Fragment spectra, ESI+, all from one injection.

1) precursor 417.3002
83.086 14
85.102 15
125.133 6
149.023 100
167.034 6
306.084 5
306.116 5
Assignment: C26H41O4+; most likely C26H40O4 as [M+H]+. No structure assigned. RT = 0.3 min.
Peak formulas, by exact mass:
  83.086 C6H11+
  85.102 C6H13+
  125.133 C9H17+
  149.023 C8H5O3+
  167.034 C8H7O4+
Ranked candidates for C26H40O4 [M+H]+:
  0.13 CCCCCC=CCCOC(=O)c1ccccc1C(=O)OCCCCCCCCC (in silico)
  0.87 other

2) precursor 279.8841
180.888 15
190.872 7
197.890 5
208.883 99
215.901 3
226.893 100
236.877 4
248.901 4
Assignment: Reads as inorganic or metal-containing ion. RT = 1.0 min

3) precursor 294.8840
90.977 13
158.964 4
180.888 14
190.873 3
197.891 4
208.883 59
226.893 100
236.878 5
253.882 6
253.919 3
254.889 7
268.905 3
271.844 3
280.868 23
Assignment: Reads as inorganic or metal-containing ion. RT = 1.0 min

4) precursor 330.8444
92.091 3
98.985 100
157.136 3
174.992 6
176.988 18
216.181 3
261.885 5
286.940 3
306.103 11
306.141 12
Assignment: Reads as inorganic or metal-containing ion. RT = 1.8 min

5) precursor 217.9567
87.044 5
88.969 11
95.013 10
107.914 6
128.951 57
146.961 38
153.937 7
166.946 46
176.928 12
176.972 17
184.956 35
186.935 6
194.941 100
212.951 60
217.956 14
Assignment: Reads as inorganic or metal-containing ion. RT = 2.8 min

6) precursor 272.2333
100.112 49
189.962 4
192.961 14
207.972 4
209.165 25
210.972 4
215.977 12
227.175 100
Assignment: Neutral losses: C2H7N to 227.175. Tentative formulas, best first: C14H30N3O2+ 0.51. Top candidate: [M+H]+ of C14H29N3O2. Assuming C14H30N3O2+: main product ions: 227.175 C12H23N2O2+, 209.165 C12H21N2O+, 100.112 C6H14N+. RT = 3.0 min

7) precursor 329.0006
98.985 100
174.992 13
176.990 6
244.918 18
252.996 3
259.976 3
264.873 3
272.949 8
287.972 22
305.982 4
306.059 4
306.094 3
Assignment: Reads as inorganic or metal-containing ion. RT = 3.0 min

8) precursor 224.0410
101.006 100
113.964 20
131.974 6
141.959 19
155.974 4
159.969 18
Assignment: C7H14NO3S2+; most likely C7H13NO3S2 as [M+H]+. No structure assigned. RT = 3.1 min.
Peak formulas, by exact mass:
  101.006 C4H5OS+
  113.964 C3NO2S+
  131.974 C3H2NO3S+

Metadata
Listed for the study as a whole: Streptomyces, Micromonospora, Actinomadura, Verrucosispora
Mass spectrometer: Q Exactive
Study design: Marine actinomycete strains isolated from sediments were cultured under identical conditions and their ethyl acetate crude extracts profiled by untargeted LC-MS/MS. The study compares metabolite profiles across strains and genera to assess the influence of taxonomy.
Sample: extract: ethyl acetate; time: 7 days; strain: PTE-079; medium: medium A1; method: Q Exactive, C18, positive mode; material: bacterial culture crude extract
Title: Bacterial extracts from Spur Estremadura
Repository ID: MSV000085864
